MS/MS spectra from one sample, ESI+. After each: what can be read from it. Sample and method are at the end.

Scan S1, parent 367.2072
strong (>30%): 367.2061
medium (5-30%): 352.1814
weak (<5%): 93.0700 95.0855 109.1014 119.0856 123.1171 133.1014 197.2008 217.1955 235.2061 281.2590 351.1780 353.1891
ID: Low-mass fragments fit 133.1014 C10H13+, 123.1171 C9H15+, 119.0856 C9H11+, 109.1014 C8H13+, 95.0855 C7H11+, 93.0700 C7H9+. No formula scored well. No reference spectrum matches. Retention time: 9.6 min.

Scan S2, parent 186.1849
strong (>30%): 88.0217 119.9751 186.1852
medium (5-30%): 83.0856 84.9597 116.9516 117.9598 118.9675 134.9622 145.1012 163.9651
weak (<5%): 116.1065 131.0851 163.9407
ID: Fragments: 116.1065 C6H14NO+, 83.0856 C6H11+. Ion formula probably C11H24NO+. Much of the strong signal is not assigned to this ion. Retention time: 9.6 min.

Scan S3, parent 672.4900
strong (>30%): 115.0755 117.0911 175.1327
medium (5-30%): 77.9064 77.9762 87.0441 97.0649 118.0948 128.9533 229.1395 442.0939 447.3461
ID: Ion C33H70NO12+, likely [M+NH4]+ of C33H66O12; structure open. (p = 0.83). Retention time: 9.7 min.
Candidates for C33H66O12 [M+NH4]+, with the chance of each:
  CC(O)COC(C)COC(C)COC(C)COC(C)COC(C)COC(C)COC(C)COC(C)COC(C)COCC1CO1 (in silico), p=13%
  other, p=87%

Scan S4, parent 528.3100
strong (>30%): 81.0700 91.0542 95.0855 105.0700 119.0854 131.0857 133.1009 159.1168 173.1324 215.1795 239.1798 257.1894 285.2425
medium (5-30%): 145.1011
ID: Low-mass fragments fit 173.1324 C13H17+, 159.1168 C12H15+, 133.1009 C10H13+, 131.0857 C10H11+, 119.0854 C9H11+, 105.0700 C8H9+, 95.0855 C7H11+, 81.0700 C6H9+. Tentative formulas, best first: C34H42NO4+ 0.29; C27H47NO7P+ 0.11. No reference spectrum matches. Retention time: 9.7 min.

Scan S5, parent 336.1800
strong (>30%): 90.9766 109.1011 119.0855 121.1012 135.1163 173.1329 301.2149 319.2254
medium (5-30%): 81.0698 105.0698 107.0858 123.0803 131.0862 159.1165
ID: Low-mass fragments fit 173.1329 C13H17+, 135.1163 C10H15+, 131.0862 C10H11+, 121.1012 C9H13+, 119.0855 C9H11+, 109.1011 C8H13+, 105.0698 C8H9+, 81.0698 C6H9+. No formula scored well. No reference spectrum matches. Retention time: 9.7 min.

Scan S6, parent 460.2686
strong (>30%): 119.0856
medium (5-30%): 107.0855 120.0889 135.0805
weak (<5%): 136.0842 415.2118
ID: Low-mass fragments fit 119.0856 C9H11+, 107.0855 C8H11+. No formula scored well. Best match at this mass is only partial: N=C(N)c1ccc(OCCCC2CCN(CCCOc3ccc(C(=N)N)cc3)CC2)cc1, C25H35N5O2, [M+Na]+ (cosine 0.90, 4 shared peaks). Retention time: 9.7 min.

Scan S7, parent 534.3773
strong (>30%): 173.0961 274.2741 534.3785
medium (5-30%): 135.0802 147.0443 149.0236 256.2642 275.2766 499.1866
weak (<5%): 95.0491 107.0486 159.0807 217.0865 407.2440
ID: Tentative formulas, best first: C31H52NO6+ 0.49. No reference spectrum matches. Retention time: 9.7 min.

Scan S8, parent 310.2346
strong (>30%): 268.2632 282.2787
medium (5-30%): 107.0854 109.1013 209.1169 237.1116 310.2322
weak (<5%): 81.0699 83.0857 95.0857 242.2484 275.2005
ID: Ion formula C16H33NNaO3+; adduct and structure open. Another ion of the same compound would help confirm this. Much of the strong signal is not assigned to this ion. Retention time: 9.7 min.

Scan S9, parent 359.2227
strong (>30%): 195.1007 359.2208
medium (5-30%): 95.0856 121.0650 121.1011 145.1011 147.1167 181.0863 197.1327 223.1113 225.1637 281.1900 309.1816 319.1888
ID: Ion formula probably C22H31O4+. (p = 0.84). Retention time: 9.7 min.

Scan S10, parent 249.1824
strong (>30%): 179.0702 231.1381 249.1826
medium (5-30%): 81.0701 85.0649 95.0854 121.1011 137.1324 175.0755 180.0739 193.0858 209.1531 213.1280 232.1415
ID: Ion formula C14H26NaO2+; adduct and structure open. Another ion of the same compound would help confirm this. Retention time: 9.7 min.

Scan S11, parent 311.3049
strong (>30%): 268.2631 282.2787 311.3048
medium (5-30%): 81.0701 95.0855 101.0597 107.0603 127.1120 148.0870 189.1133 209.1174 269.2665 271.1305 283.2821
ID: Main product ions: 282.2787 C18H36NO+, 268.2631 C17H34NO+, 127.1120 C8H15O+, 95.0855 C7H11+, 81.0701 C6H9+. Ion formula probably C19H39N2O+. (p = 0.59). Retention time: 9.7 min.

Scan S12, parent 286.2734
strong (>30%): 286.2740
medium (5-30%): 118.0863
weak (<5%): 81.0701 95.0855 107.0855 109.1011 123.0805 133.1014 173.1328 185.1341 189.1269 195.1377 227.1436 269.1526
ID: Assigned ions: 118.0863 C5H12NO2+, 109.1011 C8H13+. Ion C17H36NO2+, likely [M+H]+ of C17H35NO2; structure open. Class: Carboxylic acids and derivatives. (p = 0.74). Retention time: 9.7 min.

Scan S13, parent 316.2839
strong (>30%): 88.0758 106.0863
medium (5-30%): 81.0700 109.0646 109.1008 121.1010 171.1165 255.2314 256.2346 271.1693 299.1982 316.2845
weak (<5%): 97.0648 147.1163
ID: Peaks explained: 255.2314 C16H31O2+, 121.1010 C9H13+, 106.0863 C4H12NO2+, 88.0758 C4H10NO+. Ion C18H38NO3+, likely [M+H]+ of C18H37NO3; structure open. Class: Fatty Acyls. (p = 0.92). Retention time: 9.8 min.
Candidates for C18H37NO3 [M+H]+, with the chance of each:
  N,N-bis(2-hydroxyethyl)tetradecanamide, CCCCCCCCCCCCCC(=O)N(CCO)CCO, p=30%
  other, p=70%

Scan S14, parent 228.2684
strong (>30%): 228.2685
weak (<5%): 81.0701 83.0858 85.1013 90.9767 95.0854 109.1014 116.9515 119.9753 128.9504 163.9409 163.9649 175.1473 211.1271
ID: Peaks explained: 85.1013 C6H13+, 83.0858 C6H11+. Ion formula probably C15H34N+. Retention time: 9.8 min.

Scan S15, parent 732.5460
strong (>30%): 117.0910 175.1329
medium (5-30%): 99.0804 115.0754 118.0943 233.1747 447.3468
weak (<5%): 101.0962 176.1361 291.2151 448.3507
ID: Assigned ions: 233.1747 C12H25O4+, 175.1329 C9H19O3+, 117.0910 C6H13O2+, 115.0754 C6H11O2+. Tentatively PPG (12), CC(O)COC(C)COC(C)COC(C)COC(C)COC(C)COC(C)COC(C)COC(C)COC(C)COC(C)COC(C)CO (C36H74O13, [M+NH4]+). Class: Organooxygen compounds. (p = 0.68). Retention time: 9.8 min.
Candidates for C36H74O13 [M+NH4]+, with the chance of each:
  PPG (12), CC(O)COC(C)COC(C)COC(C)COC(C)COC(C)COC(C)COC(C)COC(C)COC(C)COC(C)COC(C)CO, p=68%
  OCCCOCCCOCCCOCCCOCCCOCCCOCCCOCCCOCCCOCCCOCCCOCCCO, p=5%
  other, p=27%

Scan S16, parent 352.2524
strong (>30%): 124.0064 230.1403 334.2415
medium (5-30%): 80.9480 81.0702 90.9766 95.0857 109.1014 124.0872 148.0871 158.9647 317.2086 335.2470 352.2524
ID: Losses from the precursor: H2O to 334.2415. Low-mass fragments fit 109.1014 C8H13+, 95.0857 C7H11+, 81.0702 C6H9+. No formula scored well. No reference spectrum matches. Retention time: 9.8 min.

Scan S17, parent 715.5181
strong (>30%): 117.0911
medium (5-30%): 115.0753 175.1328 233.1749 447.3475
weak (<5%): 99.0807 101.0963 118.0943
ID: Main product ions: 233.1749 C12H25O4+, 175.1328 C9H19O3+, 117.0911 C6H13O2+, 115.0753 C6H11O2+. Tentatively PPG (12), CC(O)COC(C)COC(C)COC(C)COC(C)COC(C)COC(C)COC(C)COC(C)COC(C)COC(C)COC(C)CO (C36H74O13, [M+H]+). Class: Organooxygen compounds. (p = 0.69). Retention time: 9.8 min.
Candidates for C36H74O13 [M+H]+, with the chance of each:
  PPG (12), CC(O)COC(C)COC(C)COC(C)COC(C)COC(C)COC(C)COC(C)COC(C)COC(C)COC(C)COC(C)CO, p=69%
  other, p=31%

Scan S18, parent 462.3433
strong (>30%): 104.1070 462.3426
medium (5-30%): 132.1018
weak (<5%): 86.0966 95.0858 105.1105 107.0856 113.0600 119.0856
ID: [M+H]+ of C24H47NO7; a weak lead is LDGCC 14:0, CCCCCCCCCCCCCC(=O)OCC(O)COC(OCC[N+](C)(C)C)C(=O)[O-] or something close to it. A better scan would help confirm this. (p = 0.56). Retention time: 9.8 min.
Candidates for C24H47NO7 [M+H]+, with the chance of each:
  LDGCC 14:0, CCCCCCCCCCCCCC(=O)OCC(O)COC(OCC[N+](C)(C)C)C(=O)[O-], p=56%
  other, p=44%

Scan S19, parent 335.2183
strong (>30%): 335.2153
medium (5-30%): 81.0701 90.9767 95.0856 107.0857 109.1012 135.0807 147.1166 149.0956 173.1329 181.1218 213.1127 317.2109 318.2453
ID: Low-mass fragments fit 109.1012 C8H13+, 107.0857 C8H11+, 95.0856 C7H11+, 81.0701 C6H9+. Tentative formulas, best first: C18H32NaO4+ 0.19. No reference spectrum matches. Retention time: 9.8 min.

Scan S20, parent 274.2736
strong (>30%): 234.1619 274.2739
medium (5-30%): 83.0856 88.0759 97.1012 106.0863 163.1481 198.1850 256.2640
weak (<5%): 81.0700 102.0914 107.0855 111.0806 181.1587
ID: Main product ions: 97.1012 C7H13+, 83.0856 C6H11+. Ion C16H36NO2+, likely [M+NH4]+ of C16H32O2; structure open. Retention time: 9.8 min.

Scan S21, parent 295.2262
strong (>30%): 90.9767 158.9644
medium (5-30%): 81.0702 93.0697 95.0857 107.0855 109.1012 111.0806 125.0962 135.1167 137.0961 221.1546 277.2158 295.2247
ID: Losses from the precursor: H2O to 277.2158. Fragments: 111.0806 C7H11O+, 109.1012 C8H13+, 95.0857 C7H11+, 81.0702 C6H9+. Ion C18H31O3+, likely [M+H]+ of C18H30O3; structure open. Retention time: 9.8 min.

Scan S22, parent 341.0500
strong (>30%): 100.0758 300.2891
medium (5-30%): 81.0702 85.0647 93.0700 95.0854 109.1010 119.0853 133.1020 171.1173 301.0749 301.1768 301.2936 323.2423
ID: Low-mass fragments fit 133.1020 C10H13+, 119.0853 C9H11+, 109.1010 C8H13+, 95.0854 C7H11+, 93.0700 C7H9+, 81.0702 C6H9+. No formula scored well. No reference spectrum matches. Retention time: 9.8 min.

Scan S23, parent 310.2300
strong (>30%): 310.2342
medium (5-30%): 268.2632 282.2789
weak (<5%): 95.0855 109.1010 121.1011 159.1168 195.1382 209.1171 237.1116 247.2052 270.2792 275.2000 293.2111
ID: Low-mass fragments fit 159.1168 C12H15+, 121.1011 C9H13+, 109.1010 C8H13+, 95.0855 C7H11+. No formula scored well. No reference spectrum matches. Retention time: 9.8 min.

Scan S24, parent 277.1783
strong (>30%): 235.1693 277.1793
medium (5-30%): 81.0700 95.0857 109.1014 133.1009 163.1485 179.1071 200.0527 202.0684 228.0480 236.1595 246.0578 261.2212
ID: Losses from the precursor: C2H2O to 235.1693. Fragment formulas: 235.1693 C15H23O2+, 95.0857 C7H11+. Ion formula probably C17H25O3+. (p = 0.72). Retention time: 9.8 min.

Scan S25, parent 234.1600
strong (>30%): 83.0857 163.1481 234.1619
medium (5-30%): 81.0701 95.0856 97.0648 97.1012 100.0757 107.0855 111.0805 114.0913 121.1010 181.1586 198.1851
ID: Main product ions: 198.1851 C12H24NO+, 100.0757 C5H10NO+, 97.1012 C7H13+, 83.0857 C6H11+. [M+H]+ of C12H24ClNO; a weak lead is 12-chlorododecanamide, NC(=O)CCCCCCCCCCCCl or something close to it. (p = 0.67). Retention time: 9.8 min.
Candidates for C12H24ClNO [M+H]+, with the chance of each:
  12-chlorododecanamide, NC(=O)CCCCCCCCCCCCl, p=67%
  other, p=33%

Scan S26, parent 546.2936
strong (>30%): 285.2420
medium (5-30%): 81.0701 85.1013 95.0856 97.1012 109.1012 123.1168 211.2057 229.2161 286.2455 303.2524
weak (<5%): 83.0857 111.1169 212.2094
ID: Main product ions: 285.2420 C17H33O3+, 211.2057 C14H27O+, 95.0856 C7H11+. Tentatively the lipid SQMG 14:0 (C23H44O11S, [M+NH4]+). (p = 0.66). Retention time: 9.8 min.

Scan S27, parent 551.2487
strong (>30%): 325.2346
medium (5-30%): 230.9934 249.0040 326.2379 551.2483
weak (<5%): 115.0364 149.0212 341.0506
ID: Fragment formulas: 341.0506 C9H18NaO10S+, 325.2346 C17H34NaO4+. Tentatively the lipid SQMG 14:0 (C23H44O11S, [M+Na]+). (p = 0.52). Retention time: 9.8 min.

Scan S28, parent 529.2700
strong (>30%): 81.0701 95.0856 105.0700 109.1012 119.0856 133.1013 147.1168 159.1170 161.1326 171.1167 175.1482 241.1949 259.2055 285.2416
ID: Ion formula probably C23H45O11S+. Another ion of the same compound would help confirm this. (p = 0.74). Retention time: 9.8 min.

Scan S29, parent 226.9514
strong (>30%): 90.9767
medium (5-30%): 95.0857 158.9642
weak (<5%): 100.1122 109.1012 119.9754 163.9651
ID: Reads as salt cluster ion (C3H3O6Na4+). (p = 0.97). Retention time: 9.9 min.

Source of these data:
Source given for the study: environmental samples
Instrument: Q Exactive
Study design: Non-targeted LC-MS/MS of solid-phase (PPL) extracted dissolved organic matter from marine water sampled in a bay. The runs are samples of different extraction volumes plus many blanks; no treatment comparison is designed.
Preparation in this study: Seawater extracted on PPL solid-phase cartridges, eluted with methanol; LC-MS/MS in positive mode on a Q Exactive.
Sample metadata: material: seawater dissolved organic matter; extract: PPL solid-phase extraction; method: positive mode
Project: Marine DOM Hawaii K-Bay Survey
Keywords: DOM, K-Bay, Hawaii, Environmental Metabolomics
